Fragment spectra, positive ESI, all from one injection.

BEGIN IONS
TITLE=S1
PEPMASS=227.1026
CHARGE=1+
70.065 38 C4H8N+
84.044 56 C4H6NO+
84.081 3
100.076 3
110.071 8
114.066 73
116.070 100 C5H10NO2+
117.074 2
156.077 5
169.134 3
181.097 15 C9H13N2O2+ (CH2O2 lost)
209.092 10 C10H13N2O3+ (H2O lost)
210.087 3
227.103 21 C10H15N2O4+ (precursor)
END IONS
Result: Tentatively PyroGlu-Pro, O=C1CCC(C(=O)N2CCCC2C(=O)O)N1 or a related isomer (C10H14N2O4, [M+H]+). Likely class: Carboxylic acids and derivatives. (p = 0.56). Observed at 31 s.
Chance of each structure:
- PyroGlu-Pro, O=C1CCC(C(=O)N2CCCC2C(=O)O)N1 as [M+H]+: 0.56
- Glu-Pro, NC(CCC(=O)O)C(=O)N1CCCC1C(=O)O as [M+H-H2O]+: 0.06
- none of these: 0.38

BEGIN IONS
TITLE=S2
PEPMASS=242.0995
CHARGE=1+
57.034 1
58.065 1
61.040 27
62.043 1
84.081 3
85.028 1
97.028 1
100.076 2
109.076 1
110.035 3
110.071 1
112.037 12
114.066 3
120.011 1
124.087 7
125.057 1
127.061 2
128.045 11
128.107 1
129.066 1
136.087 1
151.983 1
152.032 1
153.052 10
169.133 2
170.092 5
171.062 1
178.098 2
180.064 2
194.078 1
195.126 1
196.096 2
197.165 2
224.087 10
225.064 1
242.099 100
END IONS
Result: The ion is C9H17NNaO5+. A better scan would help confirm this. Observed at 31 s.

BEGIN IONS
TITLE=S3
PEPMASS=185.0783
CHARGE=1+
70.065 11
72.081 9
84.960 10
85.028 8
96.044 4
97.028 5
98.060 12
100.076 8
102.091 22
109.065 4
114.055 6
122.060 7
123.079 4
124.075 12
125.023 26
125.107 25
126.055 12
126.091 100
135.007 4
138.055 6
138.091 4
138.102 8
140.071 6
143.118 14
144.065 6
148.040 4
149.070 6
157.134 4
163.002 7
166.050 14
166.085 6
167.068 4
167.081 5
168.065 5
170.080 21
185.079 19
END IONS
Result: Small ions: 144.065 C6H10NO3+, 140.071 C7H10NO2+, 138.055 C7H8NO2+, 126.055 C6H8NO2+, 125.023 C6H5O3+, 114.055 C5H8NO2+. Observed at 32 s.

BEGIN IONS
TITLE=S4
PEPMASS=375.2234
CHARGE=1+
84.081 38 C5H10N+
85.028 3
86.096 15 C5H12N+
107.049 4 C7H7O+
114.066 11 C4H8N3O+
120.081 3
122.027 3
129.102 100 C6H13N2O+
130.050 7 C5H8NO3+
130.086 3
130.106 3
137.059 6 C8H9O2+
147.076 10 C5H11N2O3+
147.113 5 C6H15N2O2+
148.061 3
149.059 6 C9H9O2+
165.054 15 C9H9O3+
166.086 3
183.065 8 C9H11O4+
198.123 17 C9H16N3O2+
199.094 8
201.123 13 C9H17N2O3+
202.069 4
209.092 5
226.119 28 C10H16N3O3+
227.102 5 C10H15N2O4+
229.119 2
239.091 3
244.129 19 C10H18N3O4+
254.048 11
260.196 6 C12H26N3O3+
262.139 4 C10H20N3O5+
340.185 3
357.213 12 C16H29N4O5+ (H2O lost)
358.199 2
375.224 22 C16H31N4O6+ (precursor)
END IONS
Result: Tentatively Leu-Lys-Asp, CC(C)CC(N)C(=O)NC(CCCCN)C(=O)NC(CC(=O)O)C(=O)O or a related isomer (C16H30N4O6, [M+H]+). (p = 0.50). Observed at 32 s.

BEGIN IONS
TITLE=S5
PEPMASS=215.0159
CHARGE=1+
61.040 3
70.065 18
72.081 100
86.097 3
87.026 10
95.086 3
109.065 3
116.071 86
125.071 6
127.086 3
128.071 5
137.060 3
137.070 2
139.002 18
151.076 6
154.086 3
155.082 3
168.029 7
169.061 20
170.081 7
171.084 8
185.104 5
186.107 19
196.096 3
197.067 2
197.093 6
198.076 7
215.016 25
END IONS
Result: Not annotated. Observed at 32 s.

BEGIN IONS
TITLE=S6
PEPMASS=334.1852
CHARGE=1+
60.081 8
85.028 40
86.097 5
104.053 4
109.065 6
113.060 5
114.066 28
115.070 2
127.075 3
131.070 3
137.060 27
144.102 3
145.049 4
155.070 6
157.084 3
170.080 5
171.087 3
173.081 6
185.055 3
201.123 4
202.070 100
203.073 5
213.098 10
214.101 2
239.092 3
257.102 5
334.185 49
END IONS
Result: The ion is C15H28NO7+. Observed at 32 s.

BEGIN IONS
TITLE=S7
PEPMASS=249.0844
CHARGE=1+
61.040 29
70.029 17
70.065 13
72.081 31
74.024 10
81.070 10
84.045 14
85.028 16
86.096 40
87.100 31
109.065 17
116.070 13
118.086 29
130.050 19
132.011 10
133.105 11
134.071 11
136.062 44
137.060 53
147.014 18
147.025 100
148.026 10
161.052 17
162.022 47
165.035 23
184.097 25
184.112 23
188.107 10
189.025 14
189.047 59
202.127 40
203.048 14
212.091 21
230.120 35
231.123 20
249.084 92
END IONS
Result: The ion is C10H14N2NaO4+. This ion alone may not settle the call. Observed at 34 s.

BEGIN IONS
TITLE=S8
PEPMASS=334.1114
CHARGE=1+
60.081 8 C3H10N+
85.028 36 C4H5O2+
86.097 5 C5H12N+
109.065 4 C7H9O+
113.060 4 C6H9O2+
114.066 5 C4H8N3O+
129.066 2
131.070 2
132.102 3
137.060 26 C8H9O2+
144.102 4
145.049 4
155.070 5 C8H11O3+
157.061 2
173.081 5 C8H13O4+
175.071 3
202.070 100 C7H9N5NaO+
203.071 5
239.091 3
243.134 3
257.102 4
334.113 28 C12H17N5NaO5+ (precursor)
END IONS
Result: Ion C12H17N5NaO5+, likely [M+Na]+ of C12H17N5O5; structure open. (p = 0.75). Observed at 35 s.
Chance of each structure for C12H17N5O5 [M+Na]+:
- N2,N2-Dimethylguanosine, CN(C)c1nc2c(ncn2C2OC(CO)C(O)C2O)c(=O)[nH]1: 0.23
- none of these: 0.77

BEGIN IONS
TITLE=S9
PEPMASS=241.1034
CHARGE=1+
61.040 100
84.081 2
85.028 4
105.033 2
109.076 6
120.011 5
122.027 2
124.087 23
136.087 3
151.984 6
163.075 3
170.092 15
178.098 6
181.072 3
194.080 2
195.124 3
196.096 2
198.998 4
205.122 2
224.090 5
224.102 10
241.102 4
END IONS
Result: Precursor loses C6H12O6 to 61.040. Observed at 36 s.

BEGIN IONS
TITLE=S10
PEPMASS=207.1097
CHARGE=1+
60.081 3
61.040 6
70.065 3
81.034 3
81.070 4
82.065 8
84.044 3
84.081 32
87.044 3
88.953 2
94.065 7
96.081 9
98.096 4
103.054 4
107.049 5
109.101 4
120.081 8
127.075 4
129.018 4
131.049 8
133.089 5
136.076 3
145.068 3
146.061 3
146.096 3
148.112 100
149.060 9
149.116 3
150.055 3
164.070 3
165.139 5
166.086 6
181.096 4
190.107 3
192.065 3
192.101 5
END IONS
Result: The ion is C9H16N2NaO2+. This ion alone may not settle the call. Some main peaks are unassigned, so the spectrum may be mixed. Observed at 37 s.

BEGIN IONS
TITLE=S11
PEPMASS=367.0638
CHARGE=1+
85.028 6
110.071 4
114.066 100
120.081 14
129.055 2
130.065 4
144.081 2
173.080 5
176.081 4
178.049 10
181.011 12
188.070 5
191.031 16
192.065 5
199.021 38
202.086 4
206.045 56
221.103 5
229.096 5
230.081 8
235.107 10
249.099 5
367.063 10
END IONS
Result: Precursor loses C6H8O6 to 191.031. Small ions: 120.081 C8H10N+, 114.066 C4H8N3O+, 85.028 C4H5O2+. Observed at 37 s.

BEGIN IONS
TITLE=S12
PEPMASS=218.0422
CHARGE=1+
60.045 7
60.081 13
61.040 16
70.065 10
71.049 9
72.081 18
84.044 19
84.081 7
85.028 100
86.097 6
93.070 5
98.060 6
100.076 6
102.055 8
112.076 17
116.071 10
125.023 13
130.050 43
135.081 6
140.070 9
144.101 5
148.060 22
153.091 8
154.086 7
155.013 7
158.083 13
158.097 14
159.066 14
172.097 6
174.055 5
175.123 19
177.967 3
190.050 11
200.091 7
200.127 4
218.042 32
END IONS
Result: Small ions: 130.050 C5H8NO3+, 125.023 C6H5O3+, 98.060 C5H8NO+, 93.070 C7H9+, 85.028 C4H5O2+, 84.044 C4H6NO+, 71.049 C4H7O+, 60.081 C3H10N+, 60.045 C2H6NO+. Commonly read as 85.028 (the acylcarnitine marker), 84.044 (glutamate or glutamine fragment), though other structures fit. Observed at 38 s.

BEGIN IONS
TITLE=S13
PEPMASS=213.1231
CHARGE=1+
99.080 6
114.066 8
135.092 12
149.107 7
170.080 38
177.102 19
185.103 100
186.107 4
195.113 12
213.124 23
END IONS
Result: Ion C10H17N2O3+, likely [M+H]+ of C10H16N2O3; structure open. Observed at 38 s.

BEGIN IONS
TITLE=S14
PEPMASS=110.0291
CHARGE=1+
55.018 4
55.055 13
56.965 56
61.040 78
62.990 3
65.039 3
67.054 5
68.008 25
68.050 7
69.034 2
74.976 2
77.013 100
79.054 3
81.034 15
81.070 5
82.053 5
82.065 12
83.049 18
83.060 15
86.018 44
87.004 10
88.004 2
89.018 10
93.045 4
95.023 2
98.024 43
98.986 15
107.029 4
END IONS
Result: Unknown. Observed at 38 s.

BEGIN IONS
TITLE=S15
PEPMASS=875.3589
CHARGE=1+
60.045 14 C2H6NO+
84.044 17 C4H6NO+
86.097 2
96.044 3
121.028 8 C7H5O2+
126.055 97 C6H8NO2+
127.058 3
132.102 12 C6H14NO2+
138.055 23 C7H8NO2+
144.065 23 C6H10NO3+
167.034 7 C8H7O4+
168.066 9 C8H10NO3+
173.128 8 C8H17N2O2+
179.034 2
186.076 35 C8H12NO4+
197.044 4
201.124 3
204.087 100 C8H14NO5+
205.090 4
219.134 58 C9H19N2O4+
220.137 3
274.092 18 C11H16NO7+
292.102 4
366.139 6 C14H24NO10+
422.214 8 C17H32N3O9+
END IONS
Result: Ion formula probably C34H59N4O22+. (p = 0.68). Observed at 39 s.

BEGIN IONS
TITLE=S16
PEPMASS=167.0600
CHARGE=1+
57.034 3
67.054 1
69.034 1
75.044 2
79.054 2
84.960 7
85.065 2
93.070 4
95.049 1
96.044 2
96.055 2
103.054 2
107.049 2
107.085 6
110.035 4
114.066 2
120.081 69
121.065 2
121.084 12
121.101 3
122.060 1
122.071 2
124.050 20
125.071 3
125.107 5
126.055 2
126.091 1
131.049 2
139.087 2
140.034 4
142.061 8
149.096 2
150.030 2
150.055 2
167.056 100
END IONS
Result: No annotation. Observed at 39 s.

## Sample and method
Organism or sample type: Homo sapiens
Instrument: Q Exactive
Preparation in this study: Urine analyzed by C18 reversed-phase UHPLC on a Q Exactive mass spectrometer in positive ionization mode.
Sample: material: urine; clinical group: type 1 diabetes; method: C18 RP-UHPLC positive mode, Q Exactive
Data set: SEED Grants - - Urine
Tags: GNPS, Urine, SEED Grants, Metabolomics
Accession: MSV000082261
